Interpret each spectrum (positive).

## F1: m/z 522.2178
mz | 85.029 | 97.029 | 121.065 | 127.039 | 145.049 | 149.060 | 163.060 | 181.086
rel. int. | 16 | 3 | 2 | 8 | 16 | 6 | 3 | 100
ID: Tentatively C=CCc1cc(OC)c(OC2OC(CO)C(O)C(O)C2O)c(OC2OC(CO)C(O)C(O)C2O)c1 or a related isomer (C22H32O13, [M+NH4]+). Estimated probability 0.51. Elutes at 4.1 min.
Peak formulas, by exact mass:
  m/z 85.029 C4H5O2+
  m/z 127.039 C6H7O3+
  m/z 145.049 C6H9O4+
  m/z 149.060 C9H9O2+
  m/z 181.086 C10H13O3+

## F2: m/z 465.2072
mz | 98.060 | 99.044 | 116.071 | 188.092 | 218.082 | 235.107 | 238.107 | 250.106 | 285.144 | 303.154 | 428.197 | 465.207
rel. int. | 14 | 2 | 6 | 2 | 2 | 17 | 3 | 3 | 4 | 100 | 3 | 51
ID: Tentatively COC1=C(NC(CCC(N)=O)COC2OC(CO)C(O)C(O)C2O)CC(O)(CO)CC1=O or a related isomer (C19H32N2O11, [M+H]+). Estimated probability 0.51. Elutes at 1.9 min.
Ranked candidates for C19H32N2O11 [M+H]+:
  COC1=C(NC(CCC(N)=O)COC2OC(CO)C(O)C(O)C2O)CC(O)(CO)CC1=O: 0.38
  COC1=C(NC(CCC(N)=O)COC2C(CO)OC(O)C(O)C2O)CC(O)(CO)CC1=O: 0.18
  COC1=C(NC(CO)CCC(N)=O)CC(CO)(OC2C(CO)OC(O)C(O)C2O)CC1=O: 0.03
  other: 0.41
Peak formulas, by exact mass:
  m/z 98.060 C5H8NO+
  m/z 116.071 C5H10NO2+
  m/z 235.107 C12H15N2O3+
  m/z 303.154 C13H23N2O6+
  m/z 465.207 C19H33N2O11+ precursor

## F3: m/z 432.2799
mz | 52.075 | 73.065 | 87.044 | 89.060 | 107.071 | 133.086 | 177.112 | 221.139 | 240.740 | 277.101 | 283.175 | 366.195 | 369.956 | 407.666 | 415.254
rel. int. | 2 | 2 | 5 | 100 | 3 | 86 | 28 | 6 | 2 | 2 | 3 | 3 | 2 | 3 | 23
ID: [M+NH4]+ of C18H38O10, probably Nonaethylene glycol, OCCOCCOCCOCCOCCOCCOCCOCCOCCO. Estimated probability 0.87. Elutes at 3.9 min.
Ranked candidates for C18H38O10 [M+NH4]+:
  Nonaethylene glycol, OCCOCCOCCOCCOCCOCCOCCOCCOCCO: 0.87
  other: 0.13
Peak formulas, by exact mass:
  m/z 87.044 C4H7O2+
  m/z 89.060 C4H9O2+ (*CCOCCO)
  m/z 133.086 C6H13O3+ (*CCOCCOCCO)
  m/z 177.112 C8H17O4+ (*CCOCCOCCOCCO)
  m/z 221.139 C10H21O5+ (*CCOCCOCCOCCOCCO)
  m/z 415.254 C18H39O10+

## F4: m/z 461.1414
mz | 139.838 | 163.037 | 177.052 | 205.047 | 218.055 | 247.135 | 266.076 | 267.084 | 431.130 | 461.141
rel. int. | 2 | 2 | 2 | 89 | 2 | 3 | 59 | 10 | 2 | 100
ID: Likely formula C21H26O10 ([M+Na]+, ion C21H26NaO10+). Estimated probability 0.88. Elutes at 4.1 min.
Ranked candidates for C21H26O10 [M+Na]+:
  COc1cc(C(=O)C(CO)Oc2c(OC)cc(C(O)C(O)CO)cc2OC)ccc1O (in silico): 0.23
  other: 0.77
Peak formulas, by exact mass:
  m/z 205.047 C9H10NaO4+
  m/z 266.076 C11H15NaO6+•
  m/z 267.084 C11H16NaO6+
  m/z 461.141 C21H26NaO10+ precursor

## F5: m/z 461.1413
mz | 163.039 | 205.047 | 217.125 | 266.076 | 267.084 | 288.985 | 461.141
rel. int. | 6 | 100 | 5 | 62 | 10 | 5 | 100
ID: Likely formula C21H26O10 ([M+Na]+, ion C21H26NaO10+). Estimated probability 0.88. Elutes at 4.1 min.
Ranked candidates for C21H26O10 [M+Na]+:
  COc1cc(C(=O)C(CO)Oc2c(OC)cc(C(O)C(O)CO)cc2OC)ccc1O (in silico): 0.23
  other: 0.77
Peak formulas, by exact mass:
  m/z 163.039 C9H7O3+
  m/z 205.047 C9H10NaO4+
  m/z 266.076 C11H15NaO6+•
  m/z 267.084 C11H16NaO6+
  m/z 461.141 C21H26NaO10+ precursor

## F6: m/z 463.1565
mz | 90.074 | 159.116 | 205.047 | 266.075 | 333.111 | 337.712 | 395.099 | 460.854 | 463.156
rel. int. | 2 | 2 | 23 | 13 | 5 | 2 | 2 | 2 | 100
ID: Tentatively COc1cc(C(O)C(CO)Oc2c(OC)cc(C(O)C(O)CO)cc2OC)ccc1O (C21H28O10, [M+Na]+). This scan alone may not settle the call. Estimated probability 0.55. Elutes at 3.5 min.
Ranked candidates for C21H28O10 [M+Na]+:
  COc1cc(C(O)C(CO)Oc2c(OC)cc(C(O)C(O)CO)cc2OC)ccc1O: 0.55
  other: 0.45
Peak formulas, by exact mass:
  m/z 159.116 C12H15+
  m/z 205.047 C9H10NaO4+
  m/z 463.156 C21H28NaO10+ precursor

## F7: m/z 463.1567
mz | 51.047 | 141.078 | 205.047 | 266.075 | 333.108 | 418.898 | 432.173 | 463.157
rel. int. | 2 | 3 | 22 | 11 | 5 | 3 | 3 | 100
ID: Ion formula C21H28NaO10+; adduct and structure open. This scan alone may not settle the call. Elutes at 3.5 min.

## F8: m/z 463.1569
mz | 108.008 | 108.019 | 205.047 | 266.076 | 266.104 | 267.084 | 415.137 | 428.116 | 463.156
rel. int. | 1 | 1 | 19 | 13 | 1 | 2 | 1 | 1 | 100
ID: Tentatively COc1cc(C(O)C(CO)Oc2c(OC)cc(C(O)C(O)CO)cc2OC)ccc1O (C21H28O10, [M+Na]+). Estimated probability 0.61. Elutes at 3.6 min.
Ranked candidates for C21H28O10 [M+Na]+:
  COc1cc(C(O)C(CO)Oc2c(OC)cc(C(O)C(O)CO)cc2OC)ccc1O: 0.61
  other: 0.39
Peak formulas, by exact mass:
  m/z 205.047 C9H10NaO4+
  m/z 266.076 C11H15NaO6+•
  m/z 267.084 C11H16NaO6+
  m/z 415.137 C20H24NaO8+
  m/z 463.156 C21H28NaO10+ precursor

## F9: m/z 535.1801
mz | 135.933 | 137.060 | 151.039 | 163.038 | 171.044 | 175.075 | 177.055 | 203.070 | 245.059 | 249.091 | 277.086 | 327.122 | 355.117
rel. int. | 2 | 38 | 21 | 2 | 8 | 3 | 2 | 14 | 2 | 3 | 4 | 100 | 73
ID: Tentative composition C26H31O12+. Estimated probability 0.78. Elutes at 4.4 min.
Ranked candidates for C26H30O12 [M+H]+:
  COc1cc(CC2C(=O)OCC2C(=O)c2ccc(OC3OC(CO)C(O)C(O)C3O)c(OC)c2)ccc1O: 0.12
  other: 0.88
Peak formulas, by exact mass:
  m/z 137.060 C8H9O2+
  m/z 151.039 C8H7O3+
  m/z 171.044 C11H7O2+
  m/z 203.070 C12H11O3+
  m/z 277.086 C18H13O3+
  m/z 327.122 C19H19O5+
  m/z 355.117 C20H19O6+

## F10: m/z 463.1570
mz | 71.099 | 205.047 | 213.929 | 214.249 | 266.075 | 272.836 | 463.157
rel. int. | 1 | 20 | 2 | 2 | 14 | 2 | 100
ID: Tentatively COc1cc(C(O)C(CO)Oc2c(OC)cc(C(O)C(O)CO)cc2OC)ccc1O (C21H28O10, [M+Na]+). This scan alone may not settle the call. Estimated probability 0.55. Elutes at 3.6 min.
Ranked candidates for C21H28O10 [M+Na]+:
  COc1cc(C(O)C(CO)Oc2c(OC)cc(C(O)C(O)CO)cc2OC)ccc1O: 0.55
  other: 0.45
Peak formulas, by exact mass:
  m/z 205.047 C9H10NaO4+
  m/z 266.075 C11H15NaO6+•
  m/z 463.157 C21H28NaO10+ precursor

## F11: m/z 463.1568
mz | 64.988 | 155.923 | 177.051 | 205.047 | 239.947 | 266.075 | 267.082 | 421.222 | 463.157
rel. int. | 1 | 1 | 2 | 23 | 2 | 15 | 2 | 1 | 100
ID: Tentatively COc1cc(C(O)C(CO)Oc2c(OC)cc(C(O)C(O)CO)cc2OC)ccc1O (C21H28O10, [M+Na]+). Estimated probability 0.60. Elutes at 3.6 min.
Ranked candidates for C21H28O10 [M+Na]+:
  COc1cc(C(O)C(CO)Oc2c(OC)cc(C(O)C(O)CO)cc2OC)ccc1O: 0.60
  other: 0.40
Peak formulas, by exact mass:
  m/z 64.988 HO4+
  m/z 205.047 C9H10NaO4+
  m/z 266.075 C11H15NaO6+•
  m/z 463.157 C21H28NaO10+ precursor

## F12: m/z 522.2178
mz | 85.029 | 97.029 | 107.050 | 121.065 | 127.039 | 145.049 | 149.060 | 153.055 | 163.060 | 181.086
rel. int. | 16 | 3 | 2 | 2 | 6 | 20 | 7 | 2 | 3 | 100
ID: Tentatively C=CCc1cc(OC)c(OC2OC(CO)C(O)C(O)C2O)c(OC2OC(CO)C(O)C(O)C2O)c1 or a related isomer (C22H32O13, [M+NH4]+). Estimated probability 0.51. Elutes at 4.2 min.
Peak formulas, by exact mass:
  m/z 85.029 C4H5O2+
  m/z 127.039 C6H7O3+
  m/z 145.049 C6H9O4+
  m/z 149.060 C9H9O2+
  m/z 181.086 C10H13O3+

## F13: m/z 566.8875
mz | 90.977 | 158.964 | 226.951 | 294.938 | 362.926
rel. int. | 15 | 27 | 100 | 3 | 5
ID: Reads as inorganic or metal-containing ion. Estimated probability 0.80. Elutes at 1.8 min.

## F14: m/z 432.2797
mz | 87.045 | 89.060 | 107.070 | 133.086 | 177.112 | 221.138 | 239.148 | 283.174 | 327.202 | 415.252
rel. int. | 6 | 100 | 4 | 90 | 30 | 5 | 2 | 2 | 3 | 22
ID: [M+NH4]+ of C18H38O10, probably Nonaethylene glycol, OCCOCCOCCOCCOCCOCCOCCOCCOCCO. Estimated probability 0.88. Elutes at 3.9 min.
Ranked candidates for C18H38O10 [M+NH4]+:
  Nonaethylene glycol, OCCOCCOCCOCCOCCOCCOCCOCCOCCO: 0.88
  other: 0.12
Peak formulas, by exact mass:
  m/z 87.045 C4H7O2+
  m/z 89.060 C4H9O2+ (*CCOCCO)
  m/z 133.086 C6H13O3+ (*CCOCCOCCO)
  m/z 177.112 C8H17O4+ (*CCOCCOCCOCCO)
  m/z 221.138 C10H21O5+ (*CCOCCOCCOCCOCCO)
  m/z 415.252 C18H39O10+

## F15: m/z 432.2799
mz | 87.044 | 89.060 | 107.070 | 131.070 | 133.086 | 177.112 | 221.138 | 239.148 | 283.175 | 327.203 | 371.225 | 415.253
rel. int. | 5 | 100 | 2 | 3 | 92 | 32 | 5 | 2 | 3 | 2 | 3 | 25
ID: [M+NH4]+ of C18H38O10, probably Nonaethylene glycol, OCCOCCOCCOCCOCCOCCOCCOCCOCCO. Estimated probability 0.88. Elutes at 3.9 min.
Ranked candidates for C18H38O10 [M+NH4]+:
  Nonaethylene glycol, OCCOCCOCCOCCOCCOCCOCCOCCOCCO: 0.88
  other: 0.12
Peak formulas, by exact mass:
  m/z 87.044 C4H7O2+
  m/z 89.060 C4H9O2+ (*CCOCCO)
  m/z 133.086 C6H13O3+ (*CCOCCOCCO)
  m/z 177.112 C8H17O4+ (*CCOCCOCCOCCO)
  m/z 221.138 C10H21O5+ (*CCOCCOCCOCCOCCO)
  m/z 415.253 C18H39O10+

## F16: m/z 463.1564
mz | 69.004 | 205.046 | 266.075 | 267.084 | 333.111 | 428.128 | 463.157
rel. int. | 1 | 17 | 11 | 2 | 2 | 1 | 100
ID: Tentatively COc1cc(C(O)C(CO)Oc2c(OC)cc(C(O)C(O)CO)cc2OC)ccc1O (C21H28O10, [M+Na]+). This scan alone may not settle the call. Estimated probability 0.55. Elutes at 3.5 min.
Ranked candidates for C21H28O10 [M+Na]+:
  COc1cc(C(O)C(CO)Oc2c(OC)cc(C(O)C(O)CO)cc2OC)ccc1O: 0.55
  other: 0.45
Peak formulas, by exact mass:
  m/z 205.046 C9H10NaO4+
  m/z 266.075 C11H15NaO6+•
  m/z 267.084 C11H16NaO6+
  m/z 463.157 C21H28NaO10+ precursor

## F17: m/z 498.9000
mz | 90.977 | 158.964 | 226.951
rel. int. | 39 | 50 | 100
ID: Probably not a sample metabolite as such: salt cluster ion, C7H3O10F6Na6+. Estimated probability 0.96. Elutes at 1.8 min.

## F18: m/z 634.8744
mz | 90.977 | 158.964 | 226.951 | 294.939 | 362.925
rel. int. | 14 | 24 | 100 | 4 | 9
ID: Reads as inorganic or metal-containing ion. Estimated probability 0.80. Elutes at 1.8 min.

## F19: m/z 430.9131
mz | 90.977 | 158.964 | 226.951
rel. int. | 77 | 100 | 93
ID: Reads as inorganic or metal-containing ion. Estimated probability 0.80. Elutes at 1.8 min.

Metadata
Organism: Osmanthus fragrans
Instrument: Orbitrap Fusion
Setting: botanical garden, adult live plants
Material: stem
Dataset: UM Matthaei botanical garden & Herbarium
